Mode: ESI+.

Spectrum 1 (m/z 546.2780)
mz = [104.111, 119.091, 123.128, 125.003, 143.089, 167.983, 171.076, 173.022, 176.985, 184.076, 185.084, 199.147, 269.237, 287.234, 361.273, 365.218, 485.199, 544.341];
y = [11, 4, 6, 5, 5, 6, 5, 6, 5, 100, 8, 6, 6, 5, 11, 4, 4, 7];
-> Likely formula C26H44NO9P ([M+H]+, ion C26H45NO9P+). Likely class: Glycerophospholipids. A better scan would help confirm this. tR 5.8 min.
Peaks:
171.076 C5H16O4P+
184.076 C12H10NO+
199.147 C15H19+
287.234 C20H31O+
361.273 C23H37O3+

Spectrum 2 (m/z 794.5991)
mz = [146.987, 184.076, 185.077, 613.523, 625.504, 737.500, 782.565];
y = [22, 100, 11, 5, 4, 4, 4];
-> Tentatively the lipid PC O-38:5 (C46H84NO7P, [M+H]+). tR 7.1 min.
Peaks:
184.076 C12H10NO+
613.523 C40H69O4+

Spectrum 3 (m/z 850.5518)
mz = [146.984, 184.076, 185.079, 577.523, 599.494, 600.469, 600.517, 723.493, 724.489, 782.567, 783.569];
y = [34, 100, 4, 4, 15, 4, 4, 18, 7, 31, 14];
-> Ion formula probably C47H81NO10P+. tR 7.8 min.
Peaks:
146.984 C4H4O4P+
184.076 C12H10NO+
577.523 C37H69O4+
600.469 C34H67NO5P+
723.493 C41H72O8P+
724.489 C40H71NO8P+

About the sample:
Source given for the study: animalia
Acquired on: maXis
Preparation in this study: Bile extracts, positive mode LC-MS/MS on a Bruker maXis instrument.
Method: positive mode LC-MS/MS, maXis
Material: bile
Data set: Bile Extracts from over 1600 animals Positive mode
